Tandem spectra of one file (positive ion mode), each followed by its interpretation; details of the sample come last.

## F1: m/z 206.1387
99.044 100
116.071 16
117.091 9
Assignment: Likely formula C9H16O4 ([M+NH4]+, ion C9H20NO4+). (p = 0.85). tR 182 s.
Structure candidates for C9H16O4 [M+NH4]+, most likely first: 0.23 2-(2-ethoxyethoxy)ethyl prop-2-enoate, C=CC(=O)OCCOCCOCC; 0.04 1-(2-ethoxyethoxy)ethyl prop-2-enoate, C=CC(=O)OC(C)OCCOCC; 0.73 none of these

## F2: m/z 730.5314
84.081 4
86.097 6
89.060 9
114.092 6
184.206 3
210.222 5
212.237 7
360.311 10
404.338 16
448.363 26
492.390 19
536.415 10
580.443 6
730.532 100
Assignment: Fragment formulas: 492.390 C26H54NO7+, 448.363 C24H50NO6+, 404.338 C22H46NO5+. Ion formula probably C36H76NO13+. (p = 0.55). tR 474 s.

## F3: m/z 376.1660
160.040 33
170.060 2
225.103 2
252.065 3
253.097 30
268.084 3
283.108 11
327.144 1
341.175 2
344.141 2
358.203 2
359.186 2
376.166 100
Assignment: Fragment formulas: 253.097 C15H13N2O2+, 160.040 C9H6NO2+. Likely formula C22H21N3O3 ([M+H]+, ion C22H22N3O3+). (p = 0.71). tR 494 s.

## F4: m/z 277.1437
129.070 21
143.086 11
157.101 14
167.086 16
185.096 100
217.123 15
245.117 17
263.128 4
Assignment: Precursor loses CH4O to 245.117, C2H4O2 to 217.123. Likely formula C16H20O4 ([M+H]+, ion C16H21O4+). (p = 0.85). tR 587 s.

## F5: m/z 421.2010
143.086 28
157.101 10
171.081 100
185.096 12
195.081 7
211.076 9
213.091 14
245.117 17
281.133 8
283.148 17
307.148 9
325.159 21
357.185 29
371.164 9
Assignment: Precursor loses CH2O2 + H2O to 357.185. Peaks explained: 357.185 C25H25O2+, 325.159 C24H21O+, 171.081 C12H11O+, 143.086 C11H11+. Likely formula C26H28O5 ([M+H]+, ion C26H29O5+). (p = 0.87). tR 594 s.

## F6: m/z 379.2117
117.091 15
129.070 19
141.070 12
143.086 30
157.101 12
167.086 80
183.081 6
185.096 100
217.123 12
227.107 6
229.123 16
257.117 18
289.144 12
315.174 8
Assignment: Likely formula C21H30O6 ([M+H]+, ion C21H31O6+). (p = 0.85). tR 598 s.

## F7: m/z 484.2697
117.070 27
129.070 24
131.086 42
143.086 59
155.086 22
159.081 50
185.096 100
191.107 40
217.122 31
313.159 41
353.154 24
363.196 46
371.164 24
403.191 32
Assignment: Ion formula probably C28H38NO6+. (p = 0.78). tR 637 s.

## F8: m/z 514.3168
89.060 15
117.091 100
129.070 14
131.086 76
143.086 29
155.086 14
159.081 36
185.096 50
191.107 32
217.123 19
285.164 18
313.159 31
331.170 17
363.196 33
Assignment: Ion formula probably C30H44NO6+. (p = 0.61). tR 646 s.

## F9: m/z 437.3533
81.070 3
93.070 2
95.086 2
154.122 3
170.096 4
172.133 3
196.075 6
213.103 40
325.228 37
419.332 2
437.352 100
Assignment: Ion formula probably C29H45N2O+. (p = 0.68). tR 701 s.

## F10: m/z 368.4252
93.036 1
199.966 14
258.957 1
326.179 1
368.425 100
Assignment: Ion formula probably C25H54N+. tR 768 s.

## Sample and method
Source given for the study: environmental samples
Instrument: Q Exactive
Study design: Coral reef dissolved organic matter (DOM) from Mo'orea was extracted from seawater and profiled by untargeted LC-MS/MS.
Method: Q Exactive LC-MS/MS, PPL extract
Material: seawater DOM (PPL extract)
Setting: coral reef, Mo'orea
Title: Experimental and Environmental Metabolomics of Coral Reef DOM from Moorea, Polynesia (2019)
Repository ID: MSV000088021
